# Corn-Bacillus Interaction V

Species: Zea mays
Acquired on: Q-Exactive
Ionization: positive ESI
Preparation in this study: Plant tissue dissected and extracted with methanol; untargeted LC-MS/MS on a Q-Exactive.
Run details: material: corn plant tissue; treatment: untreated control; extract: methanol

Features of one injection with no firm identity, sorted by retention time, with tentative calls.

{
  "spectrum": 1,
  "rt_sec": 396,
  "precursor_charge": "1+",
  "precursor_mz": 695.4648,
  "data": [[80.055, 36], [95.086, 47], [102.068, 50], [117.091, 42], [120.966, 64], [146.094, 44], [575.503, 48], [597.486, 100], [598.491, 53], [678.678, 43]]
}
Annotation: Probably PA 34:2, C37H69O8P, as [M+Na]+. This scan alone may not settle the call. Confidence 0.79.
Annotated peaks: 598.491 C37H67NaO4+•; 597.486 C37H66NaO4+ (H3PO4 lost); 575.503 C35H68NaO4+ (C2HO4P lost); 117.091 C6H13O2+; 95.086 C7H11+

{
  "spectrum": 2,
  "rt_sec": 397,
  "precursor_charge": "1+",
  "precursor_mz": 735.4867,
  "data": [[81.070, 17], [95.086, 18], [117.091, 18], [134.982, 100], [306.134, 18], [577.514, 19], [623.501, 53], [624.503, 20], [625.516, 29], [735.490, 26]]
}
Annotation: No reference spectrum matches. No formula scored well. By mass alone: 95.086 C7H11+, 81.070 C6H9+.

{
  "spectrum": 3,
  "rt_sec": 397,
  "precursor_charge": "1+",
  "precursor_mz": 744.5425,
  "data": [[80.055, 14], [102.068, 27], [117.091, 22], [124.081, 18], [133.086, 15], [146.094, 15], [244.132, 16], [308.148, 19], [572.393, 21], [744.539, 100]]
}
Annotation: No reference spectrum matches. No formula scored well. By mass alone: 133.086 C6H13O3+, 117.091 C6H13O2+. Commonly read as 133.086 (polyethylene glycol unit), though other structures fit.

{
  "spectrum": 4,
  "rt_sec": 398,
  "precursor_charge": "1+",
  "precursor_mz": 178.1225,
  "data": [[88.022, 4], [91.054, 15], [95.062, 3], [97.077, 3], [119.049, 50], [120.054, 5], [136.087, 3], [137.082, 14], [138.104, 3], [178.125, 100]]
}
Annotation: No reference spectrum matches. Tentative formulas, best first: C11H16NO+, score 0.20. Precursor loses C3H9N to 119.049. By mass alone: 91.054 C7H7+. Commonly read as 91.054 (benzyl or tropylium), though other structures fit.

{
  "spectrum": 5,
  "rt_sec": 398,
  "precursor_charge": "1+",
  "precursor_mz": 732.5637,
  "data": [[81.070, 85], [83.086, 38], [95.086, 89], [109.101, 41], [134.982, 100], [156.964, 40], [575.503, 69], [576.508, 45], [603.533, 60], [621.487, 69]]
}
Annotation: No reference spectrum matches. No formula scored well. By mass alone: 109.101 C8H13+, 95.086 C7H11+, 83.086 C6H11+, 81.070 C6H9+.

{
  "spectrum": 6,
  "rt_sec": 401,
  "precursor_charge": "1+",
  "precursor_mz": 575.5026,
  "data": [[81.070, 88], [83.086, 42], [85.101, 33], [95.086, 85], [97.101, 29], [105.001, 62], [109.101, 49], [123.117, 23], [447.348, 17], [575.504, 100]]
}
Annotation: Best ion formula, uncertain: C37H67O4+. The call may need more than this one scan. Confidence 0.56.
Annotated peaks: 575.504 C37H67O4+ (precursor); 447.348 C28H47O4+ (C9H20 lost); 123.117 C9H15+; 109.101 C8H13+; 97.101 C7H13+; 95.086 C7H11+; 85.101 C6H13+; 83.086 C6H11+; 81.070 C6H9+

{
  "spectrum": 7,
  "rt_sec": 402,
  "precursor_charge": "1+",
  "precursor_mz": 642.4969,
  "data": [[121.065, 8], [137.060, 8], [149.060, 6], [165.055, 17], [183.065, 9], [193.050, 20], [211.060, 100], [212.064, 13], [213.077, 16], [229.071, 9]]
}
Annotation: Tentatively 4,6-bis(tridecoxycarbonyl)cyclohexane-1,3-dicarboxylic acid, CCCCCCCCCCCCCOC(=O)C1CC(C(=O)OCCCCCCCCCCCCC)C(C(=O)O)CC1C(=O)O or a related isomer (C36H64O8, [M+NH4]+). Class: Carboxylic acids and derivatives. Confidence 0.51.
Annotated peaks: 229.071 C10H13O6+; 213.077 C10H13O5+; 211.060 C10H11O5+; 193.050 C10H9O4+; 183.065 C9H11O4+; 165.055 C9H9O3+; 149.060 C9H9O2+; 137.060 C8H9O2+; 121.065 C8H9O+

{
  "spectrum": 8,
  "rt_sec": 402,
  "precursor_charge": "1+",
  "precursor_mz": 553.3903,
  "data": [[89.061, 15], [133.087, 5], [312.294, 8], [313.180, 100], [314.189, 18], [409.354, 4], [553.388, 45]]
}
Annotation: Best ion formula, uncertain: C30H58NaO5S+. Confidence 0.71.
Annotated peaks: 553.388 C30H58NaO5S+ (precursor); 313.180 C15H30NaO3S+
Possible structures for C30H58O5S [M+Na]+ (probability): Didodecyl 3,3'-sulphinylbispropionate, CCCCCCCCCCCCOC(=O)CC[S+]([O-])CCC(=O)OCCCCCCCCCCCC: 37%; something else: 63%

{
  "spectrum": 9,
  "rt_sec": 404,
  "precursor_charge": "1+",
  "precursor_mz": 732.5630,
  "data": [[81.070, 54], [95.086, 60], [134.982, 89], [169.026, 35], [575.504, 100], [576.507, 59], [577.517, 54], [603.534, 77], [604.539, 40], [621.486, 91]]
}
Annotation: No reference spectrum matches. No formula scored well. By mass alone: 95.086 C7H11+, 81.070 C6H9+.

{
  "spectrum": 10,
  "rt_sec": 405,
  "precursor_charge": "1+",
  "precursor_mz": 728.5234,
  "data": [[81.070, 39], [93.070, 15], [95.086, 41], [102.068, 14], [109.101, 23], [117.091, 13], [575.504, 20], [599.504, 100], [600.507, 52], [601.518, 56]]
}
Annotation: Best ion formula, uncertain: C40H75NO8P+. Confidence 0.79.
Annotated peaks: 601.518 C39H69O4+ (CH6NO4P lost); 599.504 C39H67O4+ (CH8NO4P lost); 575.504 C37H67O4+ (C3H8NO4P lost); 117.091 C6H13O2+; 109.101 C8H13+; 95.086 C7H11+; 93.070 C7H9+; 81.070 C6H9+

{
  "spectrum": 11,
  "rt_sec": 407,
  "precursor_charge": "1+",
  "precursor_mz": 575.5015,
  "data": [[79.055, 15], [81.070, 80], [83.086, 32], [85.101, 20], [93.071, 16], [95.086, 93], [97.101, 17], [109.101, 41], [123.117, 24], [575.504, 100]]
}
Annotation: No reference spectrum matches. No formula scored well. By mass alone: 123.117 C9H15+, 109.101 C8H13+, 97.101 C7H13+, 95.086 C7H11+, 93.071 C7H9+, 85.101 C6H13+, 83.086 C6H11+, 81.070 C6H9+, 79.055 C6H7+.

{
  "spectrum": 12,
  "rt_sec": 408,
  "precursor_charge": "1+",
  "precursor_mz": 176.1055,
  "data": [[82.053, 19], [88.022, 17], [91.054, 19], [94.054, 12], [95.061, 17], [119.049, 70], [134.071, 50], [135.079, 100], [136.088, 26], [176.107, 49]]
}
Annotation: Best ion formula, uncertain: C9H15NNaO+. Another ion of the same compound would help confirm this.

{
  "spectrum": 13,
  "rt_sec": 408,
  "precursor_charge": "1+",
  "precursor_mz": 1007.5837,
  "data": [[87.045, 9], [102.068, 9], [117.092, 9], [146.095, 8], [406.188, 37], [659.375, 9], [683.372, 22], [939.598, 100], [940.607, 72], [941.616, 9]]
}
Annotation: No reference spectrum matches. No formula scored well. By mass alone: 87.045 C4H7O2+.

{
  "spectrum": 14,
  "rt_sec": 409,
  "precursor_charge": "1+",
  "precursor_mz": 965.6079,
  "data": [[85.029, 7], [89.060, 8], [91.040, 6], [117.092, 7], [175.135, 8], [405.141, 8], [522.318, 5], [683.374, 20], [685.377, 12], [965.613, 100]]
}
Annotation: Best ion formula, uncertain: C51H91NaO13P+. This scan alone may not settle the call.

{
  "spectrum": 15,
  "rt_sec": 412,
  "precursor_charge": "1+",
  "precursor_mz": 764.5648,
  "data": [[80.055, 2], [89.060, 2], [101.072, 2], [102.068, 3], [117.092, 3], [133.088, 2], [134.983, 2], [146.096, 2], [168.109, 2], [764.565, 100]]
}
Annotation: Best ion formula, uncertain: C42H79NNaO9+. This scan alone may not settle the call.
